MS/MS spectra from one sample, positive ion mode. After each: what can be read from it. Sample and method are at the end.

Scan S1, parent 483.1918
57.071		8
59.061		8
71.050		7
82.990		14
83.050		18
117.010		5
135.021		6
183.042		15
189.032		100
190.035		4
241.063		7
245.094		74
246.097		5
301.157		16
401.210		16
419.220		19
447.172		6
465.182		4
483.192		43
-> Likely metal adduct ion. It comes off at 1.9 min.

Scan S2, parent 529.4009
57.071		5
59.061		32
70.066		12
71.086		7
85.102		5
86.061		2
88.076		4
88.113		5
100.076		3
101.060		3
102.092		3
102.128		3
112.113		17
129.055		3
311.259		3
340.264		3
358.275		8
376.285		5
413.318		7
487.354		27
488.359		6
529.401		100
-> C32H53N2O4+; most likely C32H53N2O4 as [M]+. No structure assigned. It comes off at 1.9 min.
Ranked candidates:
- Rocuronium, C=CC[N+]1(C2CC3C4CCC5CC(O)C(N6CCOCC6)CC5(C)C4CCC3(C)C2OC(C)=O)CCCC1 as [M]+ 30%
- C=CC[N+]1(C2CC3C4CCC5CC(OC(C)=O)C(N6CCOCC6)CC5(C)C4CCC3(C)C2O)CCCC1 as [M]+ 27%
- C=CC[N+]1(C2(N3CCOCC3)CC3(C)C(CCC4C3CCC3(C)C(OC(C)=O)CCC43)CC2O)CCCC1 as [M]+ 5%
- C=CCC1CCCN1C1CC2C3CCC4CC(O)C(N5CCOCC5)CC4(C)C3CCC2(C)C1OC(C)=O as [M+H]+ 4%
- something else 34%
Peak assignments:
- 57.071 C4H9+
- 59.061 C2H7N2+
- 70.066 C4H8N+
- 71.086 C5H11+
- 85.102 C6H13+
- 86.061 C4H8NO+
- 88.076 C4H10NO+
- 88.113 C5H14N+
- 100.076 C5H10NO+
- 101.060 C5H9O2+
- 102.092 C5H12NO+
- 102.128 C6H16N+
- 112.113 C7H14N+
- 129.055 C6H9O3+
- 311.259 C19H35O3+
- 340.264 C23H34NO+
- 358.275 C23H36NO2+
- 376.285 C23H38NO3+
- 413.318 C26H41N2O2+
- 487.354 C29H47N2O4+ (C3H6 lost)
- 529.401 precursor

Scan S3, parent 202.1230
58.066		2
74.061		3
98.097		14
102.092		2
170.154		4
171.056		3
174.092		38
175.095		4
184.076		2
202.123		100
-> Best ion formula, uncertain: C13H16NO+. This scan alone may not settle the call. It comes off at 1.9 min.
Ranked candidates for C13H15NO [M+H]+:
- 6-ethoxy-2,4-dimethylquinoline, CCOc1ccc2nc(C)cc(C)c2c1 24%
- something else 76%
Peak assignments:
- 58.066 C3H8N+
- 74.061 C3H8NO+
- 98.097 C6H12N+
- 102.092 C5H12NO+
- 174.092 C11H12NO+ (C2H4 lost)
- 202.123 precursor

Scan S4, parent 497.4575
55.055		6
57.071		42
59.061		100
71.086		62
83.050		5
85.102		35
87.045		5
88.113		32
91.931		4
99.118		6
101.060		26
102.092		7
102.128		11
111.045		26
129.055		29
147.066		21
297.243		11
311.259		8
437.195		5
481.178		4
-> The ion is C31H61O4+. It comes off at 1.9 min.
Peak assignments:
- 55.055 C4H7+
- 57.071 C4H9+
- 71.086 C5H11+
- 83.050 C5H7O+
- 85.102 C6H13+
- 87.045 C4H7O2+
- 99.118 C7H15+
- 101.060 C5H9O2+
- 111.045 C6H7O2+
- 129.055 C6H9O3+
- 147.066 C6H11O4+
- 297.243 C18H33O3+
- 311.259 C19H35O3+

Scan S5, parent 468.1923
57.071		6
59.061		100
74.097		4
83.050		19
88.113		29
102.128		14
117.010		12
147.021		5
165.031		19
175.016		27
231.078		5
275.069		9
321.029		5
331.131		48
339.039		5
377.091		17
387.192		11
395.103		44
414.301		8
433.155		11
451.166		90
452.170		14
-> Neutral losses: NH3 to 451.166, H2O + NH3 to 433.155. Low-mass fragments fit 102.128 C6H16N+, 88.113 C5H14N+, 59.061 C2H7N2+, 57.071 C4H9+. It comes off at 2.0 min.

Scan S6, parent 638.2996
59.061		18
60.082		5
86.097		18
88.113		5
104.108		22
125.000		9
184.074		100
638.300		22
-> Low-mass fragments fit 104.108 C5H14NO+, 86.097 C5H12N+, 59.061 C2H7N2+. Commonly read as 104.108 (choline), though other structures fit. It comes off at 2.0 min.

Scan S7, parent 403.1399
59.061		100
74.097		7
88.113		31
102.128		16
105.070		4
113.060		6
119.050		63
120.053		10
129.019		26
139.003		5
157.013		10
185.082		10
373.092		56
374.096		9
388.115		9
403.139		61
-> The ion is C21H23O8+. It comes off at 2.0 min.
Peak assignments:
- 105.070 C8H9+
- 113.060 C6H9O2+
- 119.050 C8H7O+
- 129.019 C5H5O4+
- 157.013 C6H5O5+
- 185.082 C9H13O4+
- 373.092 C19H17O8+ (C2H6 lost)
- 403.139 precursor

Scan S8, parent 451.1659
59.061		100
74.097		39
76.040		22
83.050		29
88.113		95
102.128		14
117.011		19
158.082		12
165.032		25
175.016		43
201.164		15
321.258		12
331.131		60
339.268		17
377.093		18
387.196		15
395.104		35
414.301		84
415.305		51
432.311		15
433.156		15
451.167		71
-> Neutral losses: H2O to 433.156, C4H8 to 395.104. Low-mass fragments fit 102.128 C6H16N+, 88.113 C5H14N+, 76.040 C2H6NO2+, 74.097 C4H12N+, 59.061 C2H7N2+. It comes off at 2.0 min.

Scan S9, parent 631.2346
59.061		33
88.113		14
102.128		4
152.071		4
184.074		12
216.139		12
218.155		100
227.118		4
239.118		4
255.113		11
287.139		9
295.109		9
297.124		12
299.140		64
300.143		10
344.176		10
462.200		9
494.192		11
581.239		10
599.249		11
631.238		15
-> Best ion formula, uncertain: C33H35N4O9+. This scan alone may not settle the call. It comes off at 2.1 min.
Peak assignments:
- 59.061 C2H7N2+
- 88.113 C5H14N+
- 102.128 C6H16N+
- 152.071 C8H10NO2+
- 216.139 C14H18NO+
- 218.155 C14H20NO+
- 227.118 C14H15N2O+
- 239.118 C15H15N2O+
- 255.113 C15H15N2O2+
- 287.139 C16H19N2O3+
- 295.109 C17H15N2O3+
- 297.124 C17H17N2O3+
- 299.140 C17H19N2O3+
- 344.176 C22H22N3O+
- 494.192 C26H28N3O7+
- 631.238 precursor

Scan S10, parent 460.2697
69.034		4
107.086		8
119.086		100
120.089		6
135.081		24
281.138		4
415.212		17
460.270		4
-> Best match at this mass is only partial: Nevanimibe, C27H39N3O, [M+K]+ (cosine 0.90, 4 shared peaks). Tentative formulas, best first: C26H38NO6+ 0.62. Under C26H38NO6+: fragments: 415.212 C24H31O6+, 281.138 C15H21O5+, 135.081 C9H11O+, 119.086 C9H11+, 107.086 C8H11+, 69.034 C4H5O+. Neutral losses: C2H7N to 415.212. It comes off at 2.1 min.

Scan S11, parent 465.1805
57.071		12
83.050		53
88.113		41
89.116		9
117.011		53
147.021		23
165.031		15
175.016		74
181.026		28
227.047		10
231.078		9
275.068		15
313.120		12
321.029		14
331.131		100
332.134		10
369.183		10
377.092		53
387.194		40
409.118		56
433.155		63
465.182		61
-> Best ion formula, uncertain: C20H35O8P2+. Another ion of the same compound would help confirm this. It comes off at 2.1 min.
Peak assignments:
- 57.071 C4H9+
- 83.050 C5H7O+
- 147.021 C5H8O3P+
- 165.031 C5H10O4P+
- 175.016 C6H8O4P+
- 181.026 C5H10O5P+
- 227.047 C10H12O4P+
- 231.078 C10H16O4P+
- 313.120 C15H22O5P+
- 321.029 C11H15O7P2+
- 369.183 C19H30O5P+ (CH5O3P lost)
- 377.092 C15H23O7P2+ (C5H12O lost)
- 409.118 C16H27O8P2+ (C4H8 lost)
- 433.155 C19H31O7P2+ (CH4O lost)
- 465.182 precursor

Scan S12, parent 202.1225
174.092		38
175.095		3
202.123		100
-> [M+H]+ of C13H15NO; best candidate, uncertain: 6-ethoxy-2,4-dimethylquinoline, CCOc1ccc2nc(C)cc(C)c2c1. It comes off at 2.2 min.
Ranked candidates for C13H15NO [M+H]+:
- 6-ethoxy-2,4-dimethylquinoline, CCOc1ccc2nc(C)cc(C)c2c1 67%
- something else 33%
Peak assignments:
- 174.092 C11H12NO+ (C2H4 lost)
- 202.123 precursor

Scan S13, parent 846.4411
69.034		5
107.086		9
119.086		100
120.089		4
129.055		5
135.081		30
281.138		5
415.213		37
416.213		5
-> Low-mass fragments fit 119.086 C9H11+, 107.086 C8H11+. It comes off at 2.2 min.

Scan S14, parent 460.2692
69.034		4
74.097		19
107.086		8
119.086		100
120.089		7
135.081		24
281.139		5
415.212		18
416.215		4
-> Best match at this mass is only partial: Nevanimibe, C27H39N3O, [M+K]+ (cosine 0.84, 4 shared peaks). Neutral losses: C2H7N to 415.212. Low-mass fragments fit 119.086 C9H11+, 107.086 C8H11+, 74.097 C4H12N+. It comes off at 2.2 min.

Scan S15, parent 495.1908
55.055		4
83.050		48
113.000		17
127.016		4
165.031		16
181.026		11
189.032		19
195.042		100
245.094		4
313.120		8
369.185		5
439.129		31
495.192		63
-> Tentative formulas, best first: C21H37O9P2+ 0.29. Neutral losses: C4H8 to 439.129. It comes off at 2.3 min.

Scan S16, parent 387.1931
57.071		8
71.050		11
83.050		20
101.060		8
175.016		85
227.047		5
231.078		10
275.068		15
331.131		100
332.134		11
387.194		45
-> Best ion formula, uncertain: C21H27N2O5+. It comes off at 2.3 min.
Peak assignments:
- 57.071 C4H9+
- 71.050 C4H7O+
- 83.050 C5H7O+
- 101.060 C5H9O2+
- 227.047 C12H7N2O3+
- 231.078 C12H11N2O3+
- 275.068 C13H11N2O5+
- 331.131 C17H19N2O5+ (C4H8 lost)
- 387.194 precursor

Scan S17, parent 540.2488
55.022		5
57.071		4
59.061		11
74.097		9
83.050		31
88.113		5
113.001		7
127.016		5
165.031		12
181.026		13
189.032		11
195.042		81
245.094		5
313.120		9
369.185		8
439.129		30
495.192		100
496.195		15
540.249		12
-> Neutral losses: C2H7N to 495.192. Low-mass fragments fit 74.097 C4H12N+, 59.061 C2H7N2+. It comes off at 2.3 min.

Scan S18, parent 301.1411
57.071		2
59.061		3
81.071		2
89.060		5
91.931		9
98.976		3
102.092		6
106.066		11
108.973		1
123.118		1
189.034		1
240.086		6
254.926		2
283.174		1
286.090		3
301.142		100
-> Low-mass fragments fit 123.118 C9H15+, 106.066 C7H8N+, 89.060 C4H9O2+, 81.071 C6H9+, 59.061 C2H7N2+, 57.071 C4H9+. Commonly read as 89.060 (polyethylene glycol unit), though other structures fit. It comes off at 2.3 min.

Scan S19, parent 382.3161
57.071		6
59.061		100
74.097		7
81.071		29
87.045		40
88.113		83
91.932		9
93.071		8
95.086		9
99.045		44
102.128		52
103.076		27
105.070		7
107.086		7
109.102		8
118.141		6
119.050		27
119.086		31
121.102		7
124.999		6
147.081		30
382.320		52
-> Low-mass fragments fit 121.102 C9H13+, 119.086 C9H11+, 109.102 C8H13+, 107.086 C8H11+, 105.070 C8H9+, 102.128 C6H16N+, 95.086 C7H11+, 93.071 C7H9+, 88.113 C5H14N+, 87.045 C4H7O2+, 81.071 C6H9+, 74.097 C4H12N+, 59.061 C2H7N2+, 57.071 C4H9+. It comes off at 2.3 min.

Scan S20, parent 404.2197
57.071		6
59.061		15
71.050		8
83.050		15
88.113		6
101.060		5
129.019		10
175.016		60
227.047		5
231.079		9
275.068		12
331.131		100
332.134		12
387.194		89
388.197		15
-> Likely metal adduct ion. It comes off at 2.3 min.

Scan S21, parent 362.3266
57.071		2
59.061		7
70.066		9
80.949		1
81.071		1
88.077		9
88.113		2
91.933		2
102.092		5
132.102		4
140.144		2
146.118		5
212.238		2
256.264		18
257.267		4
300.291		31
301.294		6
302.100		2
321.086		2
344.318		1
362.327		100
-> [M+H]+ of C20H43NO4; a weak lead is CCCCCCCCCCCCN(CCOCCO)CCOCCO or something close to it. It comes off at 2.3 min.
Ranked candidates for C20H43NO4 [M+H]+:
- CCCCCCCCCCCCN(CCOCCO)CCOCCO 54%
- something else 46%
Peak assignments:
- 57.071 C4H9+
- 70.066 C4H8N+
- 81.071 C6H9+
- 88.077 C4H10NO+
- 88.113 C5H14N+
- 102.092 C5H12NO+
- 132.102 C6H14NO2+
- 140.144 C9H18N+
- 146.118 C7H16NO2+
- 212.238 C14H30N+
- 256.264 C16H34NO+
- 300.291 C18H38NO2+ (C2H6O2 lost)
- 344.318 C20H42NO3+ (H2O lost)
- 362.327 precursor

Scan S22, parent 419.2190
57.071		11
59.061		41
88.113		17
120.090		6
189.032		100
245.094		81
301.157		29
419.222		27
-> Tentative formulas, best first: C22H31N2O6+ 0.13. Low-mass fragments fit 88.113 C5H14N+, 59.061 C2H7N2+, 57.071 C4H9+. It comes off at 2.3 min.

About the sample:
Species: Homo sapiens
Mass spectrometer: Q-Exactive
Preparation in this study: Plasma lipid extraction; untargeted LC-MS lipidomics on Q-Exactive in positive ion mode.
Method: positive mode LC-MS, Q-Exactive
Clinical group: early-stage lung cancer
Material: plasma
Data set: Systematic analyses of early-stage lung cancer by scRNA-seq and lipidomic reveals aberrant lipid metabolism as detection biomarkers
